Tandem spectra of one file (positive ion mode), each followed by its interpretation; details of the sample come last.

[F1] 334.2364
+++ (> 50 %): 334.238 [precursor] | + (≤ 15 %): 56.965, 69.070 [C5H9+], 81.070 [C6H9+], 84.081 [C5H10N+], 86.096 [C5H12N+], 86.957, 91.054 [C7H7+], 93.070 [C7H9+], 95.086 [C7H11+], 97.065 [C6H9O+], 98.984, 109.065 [C7H9O+], 110.060 [C6H8NO+], 119.085 [C9H11+], 121.064 [C8H9O+], 131.049 [C9H7O+], 140.143 [C9H18N+], 166.086 [C9H12NO2+], 176.106, 181.990, 185.129, 203.141, 204.064, 241.098, 242.100, 257.127, 283.109, 284.110
ID: Ion formula probably C20H32NO3+. Retention time: 3.6 min.

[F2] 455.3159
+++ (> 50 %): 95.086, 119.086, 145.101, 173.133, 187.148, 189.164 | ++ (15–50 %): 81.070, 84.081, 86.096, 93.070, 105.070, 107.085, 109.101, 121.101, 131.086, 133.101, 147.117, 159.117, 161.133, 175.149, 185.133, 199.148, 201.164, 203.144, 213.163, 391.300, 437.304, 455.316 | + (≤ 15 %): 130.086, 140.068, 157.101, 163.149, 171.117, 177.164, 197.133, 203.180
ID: Neutral losses: CH2O2 + H2O to 391.300. Low-mass fragments fit 173.133 C13H17+, 171.117 C13H15+, 163.149 C12H19+, 161.133 C12H17+, 159.117 C12H15+, 157.101 C12H13+, 147.117 C11H15+, 145.101 C11H13+, 133.101 C10H13+, 131.086 C10H11+, 130.086 C6H12NO2+, 121.101 C9H13+, 119.086 C9H11+, 109.101 C8H13+, 107.085 C8H11+, 105.070 C8H9+, 95.086 C7H11+, 93.070 C7H9+, 86.096 C5H12N+, 84.081 C5H10N+, 81.070 C6H9+. Ranked ion formulas (unconfirmed): C30H39N4+ (96% of fragment height). Retention time: 3.6 min.

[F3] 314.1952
+++ (> 50 %): 149.060 [C9H9O2+] | ++ (15–50 %): 198.112 [C10H16NO3+], 216.124 [C10H18NO4+ loss of C6H10O] | + (≤ 15 %): 69.070 [C5H9+], 70.053, 81.070 [C6H9+], 86.096 [C5H12N+], 91.055 [C7H7+], 105.034 [C7H5O+], 119.085 [C9H11+], 137.060 [C8H9O2+], 156.077, 232.928, 261.092, 297.075, 297.107
ID: Ion formula C16H28NO5+; adduct and structure open. This scan alone may not settle the call. Retention time: 3.8 min.

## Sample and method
Source: Mus musculus
Instrument: Q Exactive
Preparation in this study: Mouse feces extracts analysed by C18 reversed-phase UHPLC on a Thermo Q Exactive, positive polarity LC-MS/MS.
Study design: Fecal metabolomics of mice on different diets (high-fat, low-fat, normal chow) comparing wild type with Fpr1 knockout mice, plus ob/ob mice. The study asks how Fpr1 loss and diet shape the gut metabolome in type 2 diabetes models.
Sample: genotype: wild type; material: feces; medium: normal chow diet
Study: SEED - Fpr1
